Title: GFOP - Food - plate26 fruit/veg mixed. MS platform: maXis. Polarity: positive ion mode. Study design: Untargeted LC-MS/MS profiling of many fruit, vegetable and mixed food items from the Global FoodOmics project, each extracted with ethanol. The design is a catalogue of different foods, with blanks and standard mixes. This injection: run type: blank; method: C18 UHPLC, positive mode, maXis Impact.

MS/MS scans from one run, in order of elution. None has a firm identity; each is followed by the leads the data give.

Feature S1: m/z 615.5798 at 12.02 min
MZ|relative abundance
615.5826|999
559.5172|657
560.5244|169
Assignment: [M+Na]+ of C38H76N2O2; a weak lead is CCCCCCCCCCCCCCCCCC(=O)NCCNC(=O)CCCCCCCCCCCCCCCCC or something close to it. This ion alone may not settle the call. (p = 0.70).
Assigned peaks: 615.5826 = C38H76N2NaO2+ (precursor); 559.5172 = C34H68N2NaO2+

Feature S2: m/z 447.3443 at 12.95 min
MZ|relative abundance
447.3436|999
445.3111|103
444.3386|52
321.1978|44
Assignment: Ion formula probably C26H48NaO4+.

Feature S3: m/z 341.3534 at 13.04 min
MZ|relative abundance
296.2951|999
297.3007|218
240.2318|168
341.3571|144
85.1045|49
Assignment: Ion formula probably C21H45N2O+. Class: Fatty Acyls. (p = 0.85).
Assigned peaks: 296.2951 = C19H38NO+; 240.2318 = C15H30NO+
Ranked candidates for C21H44N2O [M+H]+: N-[3-(dimethylamino)propyl]hexadecanamide, CCCCCCCCCCCCCCCC(=O)NCCCN(C)C, p=30%; N-[2-(dimethylamino)ethyl]heptadecanamide, CCCCCCCCCCCCCCCCC(=O)NCCN(C)C, p=13%; N-[2-(dimethylamino)ethyl]-N-methylhexadecanamide, CCCCCCCCCCCCCCCC(=O)N(C)CCN(C)C, p=5%; other, p=52%
